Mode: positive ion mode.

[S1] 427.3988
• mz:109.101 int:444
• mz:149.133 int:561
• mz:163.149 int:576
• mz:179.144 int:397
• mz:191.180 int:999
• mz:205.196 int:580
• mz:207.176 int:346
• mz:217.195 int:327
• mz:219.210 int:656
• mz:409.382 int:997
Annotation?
Likely formula C30H50O ([M+H]+, ion C30H51O+). A better scan would help confirm this. Estimated probability 0.70. Eluted at 10.3 min.

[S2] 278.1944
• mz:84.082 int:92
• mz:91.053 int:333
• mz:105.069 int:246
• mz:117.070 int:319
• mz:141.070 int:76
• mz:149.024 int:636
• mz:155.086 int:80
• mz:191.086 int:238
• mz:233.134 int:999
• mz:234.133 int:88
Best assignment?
Neutral losses: C2H7N to 233.134. Ranked ion formulas (unconfirmed): C17H28NS+ 0.81. Top candidate: [M+H]+ of C17H27NS. If C17H28NS+: peaks explained: 233.134 C15H21S+, 191.086 C12H15S+, 117.070 C9H9+, 105.069 C8H9+, 91.053 C7H7+, 84.082 C5H10N+. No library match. Eluted at 10.3 min.

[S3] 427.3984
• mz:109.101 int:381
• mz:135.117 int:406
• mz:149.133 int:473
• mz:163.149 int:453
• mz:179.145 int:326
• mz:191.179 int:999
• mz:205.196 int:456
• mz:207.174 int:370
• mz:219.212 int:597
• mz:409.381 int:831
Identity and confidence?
Likely formula C30H50O ([M+H]+, ion C30H51O+). A better scan would help confirm this. Estimated probability 0.73. Eluted at 10.3 min.
Ranked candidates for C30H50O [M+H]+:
- 3-Epilupeol, C=C(C)C1CCC2(C)CCC3(C)C(CCC4C5(C)CCC(O)C(C)(C)C5CCC43C)C12 (37%)
- hopenol B, C=C(C)C1CCC2(C)C1CCC1(C)C2CCC2C3(C)CCC(O)C(C)(C)C3CCC21C (13%)
- beta-amyrin, CC1(C)CCC2(C)CCC3(C)C(=CCC4C5(C)CCC(O)C(C)(C)C5CCC43C)C2C1 (6%)
- Dammara-20,24-dien-3 beta-ol, C=C(CCC=C(C)C)C1CCC2(C)C1CCC1C3(C)CCC(O)C(C)(C)C3CCC12C (3%)
- not listed (41%)

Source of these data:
Source given for the study: eudicotyledons
Instrument: Maxis II q-TOF
Preparation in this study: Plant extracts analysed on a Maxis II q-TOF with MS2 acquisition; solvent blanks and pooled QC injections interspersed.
Material: stem
Data set: Various plant parts
